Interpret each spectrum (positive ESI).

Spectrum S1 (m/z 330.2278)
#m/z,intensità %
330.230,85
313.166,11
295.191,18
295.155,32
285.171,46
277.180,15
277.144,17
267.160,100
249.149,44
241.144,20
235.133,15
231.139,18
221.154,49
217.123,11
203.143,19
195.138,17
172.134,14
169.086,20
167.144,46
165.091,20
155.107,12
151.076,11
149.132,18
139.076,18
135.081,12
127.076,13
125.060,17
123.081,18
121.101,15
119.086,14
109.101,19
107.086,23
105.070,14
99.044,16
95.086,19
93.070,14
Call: Neutral losses: H2O + NH3 to 295.191, C2H7N to 285.171. Fragments with one fitting formula: 172.134 C9H18NO2+, 169.086 C9H13O3+, 167.144 C11H19O+, 155.107 C9H15O2+, 149.132 C11H17+, 139.076 C8H11O2+, 127.076 C7H11O2+, 125.060 C7H9O2+, 123.081 C8H11O+, 121.101 C9H13+, 119.086 C9H11+, 109.101 C8H13+, 107.086 C8H11+, 105.070 C8H9+, 99.044 C5H7O2+, 95.086 C7H11+, 93.070 C7H9+. It comes off at 5.9 min.

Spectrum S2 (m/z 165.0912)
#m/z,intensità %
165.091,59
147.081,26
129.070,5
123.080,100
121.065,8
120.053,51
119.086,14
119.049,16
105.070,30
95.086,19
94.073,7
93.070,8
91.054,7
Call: Ion C10H13O2+, likely [M+H]+ of C10H12O2; structure open. Confidence 0.86. It comes off at 5.9 min.
Peak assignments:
91.054 C7H7+ loss of C3H6O2
93.070 C7H9+ loss of C3H4O2
95.086 C7H11+ loss of C3H2O2
105.070 C8H9+ loss of C2H4O2
119.049 C8H7O+ loss of C2H6O
119.086 C9H11+ loss of CH2O2
121.065 C8H9O+ loss of C2H4O
123.080 C8H11O+ loss of C2H2O
129.070 C10H9+ loss of 2 H2O
147.081 C10H11O+ loss of H2O
165.091 precursor

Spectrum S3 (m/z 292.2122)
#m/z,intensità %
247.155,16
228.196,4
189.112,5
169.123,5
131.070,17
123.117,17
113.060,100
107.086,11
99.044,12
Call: Tentative composition C14H30NO5+. Confidence 0.76. It comes off at 6.0 min.
Peak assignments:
99.044 C5H7O2+
107.086 C8H11+
113.060 C6H9O2+
123.117 C9H15+
131.070 C6H11O3+
189.112 C9H17O4+
228.196 C13H26NO2+ loss of CH2O2 + H2O
247.155 C12H23O5+ loss of C2H7N

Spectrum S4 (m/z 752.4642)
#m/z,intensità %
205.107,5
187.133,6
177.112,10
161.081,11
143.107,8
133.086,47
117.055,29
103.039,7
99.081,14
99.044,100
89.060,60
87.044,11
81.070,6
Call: Ion C33H70NO17+, likely [M+NH4]+ of C33H66O17; structure open. Confidence 0.88. It comes off at 6.1 min.
Peak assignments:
81.070 C6H9+
87.044 C4H7O2+
89.060 C4H9O2+
99.044 C5H7O2+
99.081 C6H11O+
103.039 C4H7O3+
117.055 C5H9O3+
133.086 C6H13O3+
143.107 C8H15O2+
161.081 C7H13O4+
177.112 C8H17O4+
187.133 C10H19O3+
205.107 C9H17O5+

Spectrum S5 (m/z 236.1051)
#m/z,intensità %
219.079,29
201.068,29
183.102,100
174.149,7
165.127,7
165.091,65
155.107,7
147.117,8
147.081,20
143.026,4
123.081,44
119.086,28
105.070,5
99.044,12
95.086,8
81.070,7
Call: Composition C10H19ClNO3+; not identified further. Confidence 0.97. It comes off at 6.1 min.
Peak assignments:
81.070 C6H9+
95.086 C7H11+
99.044 C5H7O2+
105.070 C8H9+
119.086 C9H11+
123.081 C8H11O+
143.026 C7H8ClO+ loss of C3H11NO2
155.107 C9H15O2+ loss of CH4ClNO
201.068 C10H14ClO2+ loss of H2O + NH3
219.079 C10H16ClO3+ loss of NH3

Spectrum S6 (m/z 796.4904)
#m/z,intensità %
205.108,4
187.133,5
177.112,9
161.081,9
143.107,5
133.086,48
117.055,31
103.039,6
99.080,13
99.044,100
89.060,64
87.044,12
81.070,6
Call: Ion C35H74NO18+, likely [M+NH4]+ of C35H70O18; structure open. Confidence 0.71. It comes off at 6.1 min.
Peak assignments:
81.070 C6H9+
87.044 C4H7O2+
89.060 C4H9O2+
99.044 C5H7O2+
99.080 C6H11O+
103.039 C4H7O3+
117.055 C5H9O3+
133.086 C6H13O3+
143.107 C8H15O2+
161.081 C7H13O4+
177.112 C8H17O4+
187.133 C10H19O3+
205.108 C9H17O5+

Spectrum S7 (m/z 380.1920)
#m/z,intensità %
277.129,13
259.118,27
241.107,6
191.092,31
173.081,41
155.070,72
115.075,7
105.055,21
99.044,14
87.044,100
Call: Likely CC(O)CC(=O)OC(C)CC(=O)OC(C)CC(=O)OC(C)CC(=O)O (C16H26O9, [M+NH4]+). Likely class: Carboxylic acids and derivatives. Confidence 0.71. It comes off at 6.3 min.
Peak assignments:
87.044 C4H7O2+
99.044 C5H7O2+
105.055 C4H9O3+
115.075 C6H11O2+
155.070 C8H11O3+
173.081 C8H13O4+
191.092 C8H15O5+
259.118 C12H19O6+
277.129 C12H21O7+
Chance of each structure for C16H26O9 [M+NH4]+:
CC(O)CC(=O)OC(C)CC(=O)OC(C)CC(=O)OC(C)CC(=O)O (71%)
none of these (29%)

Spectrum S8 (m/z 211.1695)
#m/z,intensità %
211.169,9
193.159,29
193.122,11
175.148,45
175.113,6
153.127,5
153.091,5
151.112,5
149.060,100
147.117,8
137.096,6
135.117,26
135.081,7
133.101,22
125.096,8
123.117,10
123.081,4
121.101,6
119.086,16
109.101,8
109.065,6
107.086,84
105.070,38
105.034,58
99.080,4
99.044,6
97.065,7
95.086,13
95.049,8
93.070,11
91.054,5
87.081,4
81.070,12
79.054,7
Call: Ion C13H23O2+, likely [M+H]+ of C13H22O2; structure open. Confidence 0.92. It comes off at 6.3 min.
Peak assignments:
79.054 C6H7+
81.070 C6H9+
87.081 C5H11O+
91.054 C7H7+
93.070 C7H9+
95.049 C6H7O+
95.086 C7H11+
97.065 C6H9O+
99.044 C5H7O2+
99.080 C6H11O+
105.070 C8H9+
107.086 C8H11+
109.065 C7H9O+
109.101 C8H13+
121.101 C9H13+ loss of C4H10O2
123.081 C8H11O+ loss of C5H12O
123.117 C9H15+ loss of C4H8O2
125.096 C8H13O+ loss of C5H10O
133.101 C10H13+ loss of C3H10O2
135.117 C10H15+ loss of C3H8O2
137.096 C9H13O+ loss of C4H10O
147.117 C11H15+ loss of C2H8O2
151.112 C10H15O+ loss of C3H8O
153.091 C9H13O2+ loss of C4H10
153.127 C10H17O+ loss of C3H6O
175.148 C13H19+ loss of 2 H2O
193.159 C13H21O+ loss of H2O
211.169 precursor

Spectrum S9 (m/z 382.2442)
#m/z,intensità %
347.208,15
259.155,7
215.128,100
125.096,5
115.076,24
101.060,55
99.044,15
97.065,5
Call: Composition C17H36NO8+; not identified further. A better scan would help confirm this. It comes off at 6.3 min.

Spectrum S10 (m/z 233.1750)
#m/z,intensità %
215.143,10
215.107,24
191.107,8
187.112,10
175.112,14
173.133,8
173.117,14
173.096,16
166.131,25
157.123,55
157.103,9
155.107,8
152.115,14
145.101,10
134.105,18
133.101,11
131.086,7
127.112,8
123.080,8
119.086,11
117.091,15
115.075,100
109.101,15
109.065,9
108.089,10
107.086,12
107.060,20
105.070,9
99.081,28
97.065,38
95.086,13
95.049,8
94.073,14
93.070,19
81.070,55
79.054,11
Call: Ion C12H25O4+, likely [M+H]+ of C12H24O4; structure open. Confidence 0.86. It comes off at 6.4 min.
Peak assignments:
79.054 C6H7+
81.070 C6H9+
93.070 C7H9+
95.049 C6H7O+
95.086 C7H11+
97.065 C6H9O+
99.081 C6H11O+
105.070 C8H9+
107.086 C8H11+
109.065 C7H9O+
109.101 C8H13+
115.075 C6H11O2+
117.091 C6H13O2+
119.086 C9H11+
123.080 C8H11O+
127.112 C8H15O+
131.086 C10H11+
133.101 C10H13+
145.101 C11H13+ loss of CH12O4
155.107 C9H15O2+ loss of C3H10O2
157.123 C9H17O2+ loss of C3H8O2
173.117 C9H17O3+ loss of C3H8O

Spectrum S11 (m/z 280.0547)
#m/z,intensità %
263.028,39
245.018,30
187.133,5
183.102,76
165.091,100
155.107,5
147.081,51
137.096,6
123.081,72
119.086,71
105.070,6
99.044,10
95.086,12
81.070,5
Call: Ion C10H19BrNO3+, likely [M+NH4]+ of C10H15BrO3; structure open. Confidence 0.91. It comes off at 6.4 min.
Peak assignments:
81.070 C6H9+
95.086 C7H11+
99.044 C5H7O2+
105.070 C8H9+
119.086 C9H11+
123.081 C8H11O+
137.096 C9H13O+
147.081 C10H11O+
155.107 C9H15O2+
187.133 C10H19O3+ loss of BrN
245.018 C10H14BrO2+ loss of H2O + NH3
263.028 C10H16BrO3+ loss of NH3

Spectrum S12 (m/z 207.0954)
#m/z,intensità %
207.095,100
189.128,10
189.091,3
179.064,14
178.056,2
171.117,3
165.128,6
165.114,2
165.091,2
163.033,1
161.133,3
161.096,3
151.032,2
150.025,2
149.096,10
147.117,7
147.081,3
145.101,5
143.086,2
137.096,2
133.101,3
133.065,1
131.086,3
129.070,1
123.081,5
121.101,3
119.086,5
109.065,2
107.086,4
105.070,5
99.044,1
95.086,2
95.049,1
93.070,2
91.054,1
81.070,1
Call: Tentative composition C11H15N2S+. Confidence 0.67. It comes off at 6.5 min.
Peak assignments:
81.070 C6H9+
91.054 C7H7+
93.070 C7H9+
95.086 C7H11+
105.070 C8H9+
107.086 C8H11+
119.086 C9H11+ loss of C2H4N2S
121.101 C9H13+ loss of C2H2N2S
129.070 C10H9+ loss of CH6N2S
131.086 C10H11+ loss of CH4N2S
133.101 C10H13+ loss of CH2N2S
143.086 C11H11+ loss of H4N2S
145.101 C11H13+ loss of H2N2S
147.117 C11H15+ loss of N2S
150.025 C7H6N2S+•
151.032 C7H7N2S+ loss of C4H8
163.033 C8H7N2S+ loss of C3H8
178.056 C9H10N2S+•
179.064 C9H11N2S+ loss of C2H4
207.095 precursor
Chance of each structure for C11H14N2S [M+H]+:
N,N-diethyl-1,3-benzothiazol-2-amine, CCN(CC)c1nc2ccccc2s1 (14%)
none of these (86%)

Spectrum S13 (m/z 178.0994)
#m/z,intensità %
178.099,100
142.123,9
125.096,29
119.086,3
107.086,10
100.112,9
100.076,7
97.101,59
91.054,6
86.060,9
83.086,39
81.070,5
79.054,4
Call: [M+H]+ of C8H16ClNO; best candidate, uncertain: 8-chlorooctanamide, NC(=O)CCCCCCCCl. Likely class: Fatty Acyls. Confidence 0.64. It comes off at 6.7 min.
Peak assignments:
79.054 C6H7+ loss of C2H10ClNO
81.070 C6H9+ loss of C2H8ClNO
83.086 C6H11+ loss of C2H6ClNO
86.060 C4H8NO+ loss of C4H9Cl
97.101 C7H13+ loss of CH4ClNO
100.076 C5H10NO+ loss of C3H7Cl
100.112 C6H14N+ loss of C2H3ClO
142.123 C8H16NO+ loss of HCl
178.099 precursor
Chance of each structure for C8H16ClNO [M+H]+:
8-chlorooctanamide, NC(=O)CCCCCCCCl (64%)
none of these (36%)

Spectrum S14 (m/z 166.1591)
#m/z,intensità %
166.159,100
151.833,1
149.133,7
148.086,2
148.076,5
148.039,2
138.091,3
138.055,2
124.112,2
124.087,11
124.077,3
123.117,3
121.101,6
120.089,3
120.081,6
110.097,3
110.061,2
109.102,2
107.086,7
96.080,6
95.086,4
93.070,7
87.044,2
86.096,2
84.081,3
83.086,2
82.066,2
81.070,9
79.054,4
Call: Composition C11H20N+; not identified further. May be an in-source fragment. Confidence 0.98. It comes off at 6.7 min.
Peak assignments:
79.054 C6H7+ loss of C5H13N
81.070 C6H9+ loss of C5H11N
82.066 C5H8N+ loss of C6H12
83.086 C6H11+ loss of C5H9N
84.081 C5H10N+ loss of C6H10
86.096 C5H12N+ loss of C6H8
93.070 C7H9+ loss of C4H11N
95.086 C7H11+ loss of C4H9N
96.080 C6H10N+ loss of C5H10
107.086 C8H11+ loss of C3H9N
109.102 C8H13+ loss of C3H7N
110.097 C7H12N+ loss of C4H8
121.101 C9H13+ loss of C2H7N
123.117 C9H15+ loss of C2H5N
124.112 C8H14N+ loss of C3H6
149.133 C11H17+ loss of NH3
166.159 precursor

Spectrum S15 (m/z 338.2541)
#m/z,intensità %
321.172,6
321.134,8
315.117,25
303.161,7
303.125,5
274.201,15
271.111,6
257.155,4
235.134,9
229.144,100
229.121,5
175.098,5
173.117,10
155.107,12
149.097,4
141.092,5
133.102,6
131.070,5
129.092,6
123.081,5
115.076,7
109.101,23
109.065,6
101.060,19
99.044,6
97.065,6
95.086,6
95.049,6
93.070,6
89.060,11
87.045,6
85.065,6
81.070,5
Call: Tentative composition C16H36NO6+. Another ion of the same compound would help confirm this. Some main peaks are unassigned, so the spectrum may be mixed. It comes off at 6.7 min.

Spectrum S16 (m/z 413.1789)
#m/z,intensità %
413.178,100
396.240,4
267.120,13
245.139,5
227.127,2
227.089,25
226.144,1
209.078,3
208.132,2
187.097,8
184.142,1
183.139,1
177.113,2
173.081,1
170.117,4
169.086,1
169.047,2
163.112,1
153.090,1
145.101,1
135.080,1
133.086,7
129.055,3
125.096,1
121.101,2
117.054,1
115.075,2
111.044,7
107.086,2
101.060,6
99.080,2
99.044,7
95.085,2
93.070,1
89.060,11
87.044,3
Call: Tentative composition C18H30NaO9+. Confidence 0.57. It comes off at 6.8 min.
Peak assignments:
87.044 C4H7O2+
89.060 C4H9O2+
93.070 C7H9+
95.085 C7H11+
99.044 C5H7O2+
99.080 C6H11O+
101.060 C5H9O2+
107.086 C8H11+
111.044 C6H7O2+
115.075 C6H11O2+
117.054 C5H9O3+
121.101 C9H13+
125.096 C8H13O+
129.055 C6H9O3+
133.086 C6H13O3+
135.080 C9H11O+
145.101 C11H13+
153.090 C9H13O2+
163.112 C11H15O+
169.047 C6H10NaO4+
169.086 C9H13O3+
173.081 C8H13O4+
177.113 C8H17O4+
183.139 C11H19O2+
187.097 C9H15O4+
209.078 C9H14NaO4+
227.089 C9H16NaO5+
245.139 C12H21O5+
267.120 C12H20NaO5+
413.178 precursor

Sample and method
Source given for the study: environmental samples
Mass spectrometer: Q Exactive
Study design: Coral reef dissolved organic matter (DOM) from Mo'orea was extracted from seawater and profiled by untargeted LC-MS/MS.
Material: seawater DOM (PPL extract)
Setting: coral reef, Mo'orea
Method: Q Exactive LC-MS/MS, PPL extract
Title: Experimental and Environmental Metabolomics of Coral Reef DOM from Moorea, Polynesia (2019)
